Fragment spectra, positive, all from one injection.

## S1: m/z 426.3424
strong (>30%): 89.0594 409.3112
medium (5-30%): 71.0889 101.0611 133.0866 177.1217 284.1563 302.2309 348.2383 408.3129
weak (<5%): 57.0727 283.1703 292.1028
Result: Tentative composition C21H48NO7+. A better scan would help confirm this. RT = 6.8 min

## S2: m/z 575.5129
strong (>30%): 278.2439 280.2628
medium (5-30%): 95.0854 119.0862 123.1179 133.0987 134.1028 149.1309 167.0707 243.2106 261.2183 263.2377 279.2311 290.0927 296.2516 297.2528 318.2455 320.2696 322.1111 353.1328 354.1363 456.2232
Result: Small ions: 123.1179 C9H15+, 119.0862 C9H11+. RT = 6.9 min

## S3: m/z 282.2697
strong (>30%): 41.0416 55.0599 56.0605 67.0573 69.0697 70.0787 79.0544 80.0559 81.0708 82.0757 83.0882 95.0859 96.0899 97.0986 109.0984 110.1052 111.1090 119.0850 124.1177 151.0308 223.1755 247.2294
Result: Small ions: 81.0708 C6H9+, 69.0697 C5H9+. RT = 6.8 min

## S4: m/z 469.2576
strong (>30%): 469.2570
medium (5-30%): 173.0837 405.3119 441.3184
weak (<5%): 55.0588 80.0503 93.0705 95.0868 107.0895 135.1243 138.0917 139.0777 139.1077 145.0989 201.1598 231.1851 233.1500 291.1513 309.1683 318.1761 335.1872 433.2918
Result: Composition C26H38NaO6+; not identified further. This ion alone may not settle the call. RT = 6.8 min

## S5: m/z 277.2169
strong (>30%): 77.0386 [C6H5+] 79.0543 [C6H7+] 81.0723 91.0540 [C7H7+] 93.0706 [C7H9+] 105.0692 [C8H9+] 107.0850 [C8H11+] 135.1160 [C10H15+] 149.1329 [C11H17+] 277.2160 [C18H29O2+ precursor]
medium (5-30%): 55.0543 [C4H7+] 67.0558 [C5H7+] 69.0709 [C5H9+] 95.0841 [C7H11+] 117.0699 [C9H9+] 119.0870 [C9H11+] 121.1020 [C9H13+] 129.0677 131.0874 133.1001 [C10H13+] 161.0948 [C11H13O+] 221.1103
Result: Tentatively the lipid FA 18:3;O (C18H30O3, [M+H-H2O]+). Confidence 0.69. RT = 6.9 min

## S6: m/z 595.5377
strong (>30%): 280.2626 [C18H34NO+]
medium (5-30%): 245.2240 [C13H29N2O2+] 263.2355 297.2577 [C22H33+]
weak (<5%): 296.2625 298.2672
Result: Tentative composition C36H71N2O4+. Confidence 0.65. RT = 6.8 min

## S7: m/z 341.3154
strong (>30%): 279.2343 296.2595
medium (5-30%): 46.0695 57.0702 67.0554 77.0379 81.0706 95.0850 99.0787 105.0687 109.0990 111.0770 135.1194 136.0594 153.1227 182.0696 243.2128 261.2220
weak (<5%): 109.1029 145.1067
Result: Tentative composition C20H41N2O2+. A better scan would help confirm this. Much of the strong signal is not assigned to this ion. RT = 6.8 min

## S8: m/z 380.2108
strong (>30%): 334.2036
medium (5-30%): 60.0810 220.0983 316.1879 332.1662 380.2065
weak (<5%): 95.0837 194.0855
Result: Losses from the precursor: CH2O2 to 334.2036. Small ions: 60.0810 C3H10N+. RT = 6.8 min

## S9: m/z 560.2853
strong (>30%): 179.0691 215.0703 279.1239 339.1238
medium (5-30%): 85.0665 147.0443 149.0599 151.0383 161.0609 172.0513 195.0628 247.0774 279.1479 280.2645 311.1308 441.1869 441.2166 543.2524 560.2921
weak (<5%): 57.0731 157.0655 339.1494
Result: Formula candidates: C30H42NO9+, score 0.18. Small ions: 85.0665 C5H9O+. RT = 6.9 min

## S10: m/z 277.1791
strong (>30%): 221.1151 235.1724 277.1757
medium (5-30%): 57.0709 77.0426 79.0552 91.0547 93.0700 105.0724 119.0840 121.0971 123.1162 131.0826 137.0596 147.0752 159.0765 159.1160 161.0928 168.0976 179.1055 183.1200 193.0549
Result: Composition C17H25O3+; not identified further. A better scan would help confirm this. RT = 6.8 min

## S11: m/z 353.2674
strong (>30%): 81.0714 [C6H9+] 121.1011 [C9H13+] 261.2222 [C18H29O+] 275.1862 335.2647
medium (5-30%): 77.0422 79.0532 [C6H7+] 79.0616 91.0552 [C7H7+] 93.0723 95.0855 [C7H11+] 107.0846 [C8H11+] 109.1022 [C8H13+] 119.0882 123.1138 131.0842 [C10H11+] 145.1025 [C11H13+] 173.1313 [C13H17+] 209.0844 261.2400 [C15H33O3+] 307.1526 307.1638
Result: Likely formula C21H36O4 ([M+H]+, ion C21H37O4+). Class: Fatty Acyls. Confidence 0.80. RT = 6.8 min

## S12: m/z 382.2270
strong (>30%): 318.2126 [C16H32NO3S+] 364.2175 [C17H34NO5S+]
medium (5-30%): 314.1766 [C16H28NO3S+] 316.2031 323.1348 334.1995 336.2192 [C16H34NO4S+] 382.2291 [C17H36NO6S+ precursor]
weak (<5%): 84.9616 114.0887 275.1884 316.1839
Result: Tentative composition C17H36NO6S+. Confidence 0.68. RT = 6.8 min

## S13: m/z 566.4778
strong (>30%): 280.2635 [C18H34NO+]
medium (5-30%): 109.1019 [C8H13+] 245.2270 [C18H29+] 251.2025 [C16H27O2+] 263.2398 [C18H31O+] 269.2176 298.2762 [C18H36NO2+]
weak (<5%): 163.1444 165.1645 170.1540 189.1641
Result: Tentative composition C34H64NO5+. Confidence 0.86. RT = 6.7 min

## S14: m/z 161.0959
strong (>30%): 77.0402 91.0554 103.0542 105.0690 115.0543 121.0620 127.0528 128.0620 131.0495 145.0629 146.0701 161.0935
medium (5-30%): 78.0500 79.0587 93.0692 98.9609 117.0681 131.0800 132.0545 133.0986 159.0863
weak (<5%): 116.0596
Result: Losses from the precursor: C2H6O to 115.0543. RT = 6.8 min

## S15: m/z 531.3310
strong (>30%): 167.0334 [C8H7O4+] 261.1484 [C16H21O3+] 279.1602 [C16H23O4+]
medium (5-30%): 123.0442 [C7H7O2+] 149.0238 [C8H5O3+] 149.0598 [C9H9O2+] 175.0786 177.0540 [C10H9O3+] 177.0925 [C11H13O2+] 189.0900 [C12H13O2+] 235.1695 [C15H23O2+] 243.1369 [C16H19O2+] 435.3290 [C30H43O2+] 453.3363 [C30H45O3+] 531.3300 [C31H47O7+ precursor]
weak (<5%): 133.0972 163.0727 191.1069 [C12H15O2+] 195.1054 233.1535 236.1664 251.1683
Result: Tentative composition C31H47O7+. A better scan would help confirm this. Confidence 0.75. RT = 6.9 min

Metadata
Source given for the study: unidentified soil organisms
Mass spectrometer: TripleTOF 5600
Run details: method: positive mode, TripleTOF 5600; material: soil
Study: Nitrogen deposition soil samples
Keywords: untargeted soil metabolomics
Accession: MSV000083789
